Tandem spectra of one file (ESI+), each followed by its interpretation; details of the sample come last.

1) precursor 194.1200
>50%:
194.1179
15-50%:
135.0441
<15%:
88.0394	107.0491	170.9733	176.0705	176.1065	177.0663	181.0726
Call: C11H16NO2+; most likely C11H15NO2 as [M+H]+. No structure assigned. Elutes at 1.4 min.
Annotated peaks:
  m/z 194.1179 C11H16NO2+ precursor
  m/z 176.1065 C11H14NO+ (H2O lost)
  m/z 135.0441 C8H7O2+ (C3H9N lost)
  m/z 107.0491 C7H7O+ (C4H9NO lost)
  m/z 88.0394 C3H6NO2+ (C8H10 lost)
Chance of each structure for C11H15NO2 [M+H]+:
  1,3-Benzodioxolylbutanamine, CCC(N)Cc1ccc2c(c1)OCO2, p=4%
  CNC(C)Cc1cccc(C(=O)O)c1 (in silico), p=3%
  2-phenyl-2-(propan-2-ylamino)acetic acid, CC(C)NC(C(=O)O)c1ccccc1, p=3%
  other, p=90%

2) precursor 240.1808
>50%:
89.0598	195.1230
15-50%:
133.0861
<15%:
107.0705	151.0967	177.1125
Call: Likely 3,6,9,12-Tetraoxatetradecan-1-ol, CCOCCOCCOCCOCCO (C10H22O5, [M+NH4]+). Class: Organooxygen compounds. Elutes at 1.5 min.
Annotated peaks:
  m/z 195.1230 C8H19O5+ (C2H7N lost)
  m/z 177.1125 C8H17O4+ (C2H9NO lost)
  m/z 151.0967 C6H15O4+ (C4H11NO lost)
  m/z 107.0705 C4H11O3+ (C6H15NO2 lost)
  m/z 89.0598 C4H9O2+ (C6H17NO3 lost)
Chance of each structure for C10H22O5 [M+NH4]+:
  3,6,9,12-Tetraoxatetradecan-1-ol, CCOCCOCCOCCOCCO, p=73%
  other, p=27%

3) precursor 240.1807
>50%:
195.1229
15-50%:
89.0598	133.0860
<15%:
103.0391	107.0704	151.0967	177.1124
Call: Likely 3,6,9,12-Tetraoxatetradecan-1-ol, CCOCCOCCOCCOCCO (C10H22O5, [M+NH4]+). Class: Organooxygen compounds. Elutes at 1.5 min.
Annotated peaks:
  m/z 195.1229 C8H19O5+ (C2H7N lost)
  m/z 177.1124 C8H17O4+ (C2H9NO lost)
  m/z 151.0967 C6H15O4+ (C4H11NO lost)
  m/z 107.0704 C4H11O3+ (C6H15NO2 lost)
  m/z 103.0391 C4H7O3+ (C6H19NO2 lost)
  m/z 89.0598 C4H9O2+ (C6H17NO3 lost)
Chance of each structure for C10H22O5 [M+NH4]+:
  3,6,9,12-Tetraoxatetradecan-1-ol, CCOCCOCCOCCOCCO, p=73%
  other, p=27%

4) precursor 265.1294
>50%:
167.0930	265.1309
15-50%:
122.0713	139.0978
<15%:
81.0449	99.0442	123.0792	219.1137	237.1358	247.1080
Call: Ion formula probably C12H17N4O3+. This scan alone may not settle the call. Elutes at 1.6 min.
Annotated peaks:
  m/z 265.1309 C12H17N4O3+ precursor
  m/z 237.1358 C11H17N4O2+ (CO lost)
  m/z 167.0930 C7H11N4O+ (C5H6O2 lost)
  m/z 139.0978 C6H11N4+ (C6H6O3 lost)
  m/z 122.0713 C6H8N3+ (C6H9NO3 lost)
  m/z 99.0442 C5H7O2+ (C7H10N4O lost)
  m/z 81.0449 C4H5N2+ (C8H12N2O3 lost)

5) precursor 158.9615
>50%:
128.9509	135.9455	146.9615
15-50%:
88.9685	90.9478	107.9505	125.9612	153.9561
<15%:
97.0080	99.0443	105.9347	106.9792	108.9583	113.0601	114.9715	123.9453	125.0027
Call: Likely inorganic or metal-containing ion. Elutes at 1.6 min.

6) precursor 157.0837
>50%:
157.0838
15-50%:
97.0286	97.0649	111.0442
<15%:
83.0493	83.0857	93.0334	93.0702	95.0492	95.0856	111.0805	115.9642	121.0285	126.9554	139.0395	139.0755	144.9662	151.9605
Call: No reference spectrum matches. No formula scored well. Small ions: 111.0442 C6H7O2+, 97.0286 C5H5O2+, 83.0493 C5H7O+. Elutes at 1.6 min.

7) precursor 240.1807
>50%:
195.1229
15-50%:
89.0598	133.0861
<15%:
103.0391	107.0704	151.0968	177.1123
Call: Likely 3,6,9,12-Tetraoxatetradecan-1-ol, CCOCCOCCOCCOCCO (C10H22O5, [M+NH4]+). Elutes at 1.6 min.
Annotated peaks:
  m/z 195.1229 C8H19O5+ (C2H7N lost)
  m/z 177.1123 C8H17O4+ (C2H9NO lost)
  m/z 151.0968 C6H15O4+ (C4H11NO lost)
  m/z 107.0704 C4H11O3+ (C6H15NO2 lost)
  m/z 103.0391 C4H7O3+ (C6H19NO2 lost)
  m/z 89.0598 C4H9O2+ (C6H17NO3 lost)
Chance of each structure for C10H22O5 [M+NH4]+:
  3,6,9,12-Tetraoxatetradecan-1-ol, CCOCCOCCOCCOCCO, p=73%
  other, p=27%

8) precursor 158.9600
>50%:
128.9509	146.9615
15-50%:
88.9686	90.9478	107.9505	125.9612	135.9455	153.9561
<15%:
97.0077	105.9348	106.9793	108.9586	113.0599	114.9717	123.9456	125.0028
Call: Likely inorganic or metal-containing ion. Elutes at 1.7 min.

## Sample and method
Source: Pseudo-nitzschia subpacifica
Acquired on: Q-Exactive
Preparation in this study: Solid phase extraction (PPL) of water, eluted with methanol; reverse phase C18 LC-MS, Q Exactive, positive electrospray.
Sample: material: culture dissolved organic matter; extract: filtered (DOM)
Study: Pseudonitzschia Metabolomes
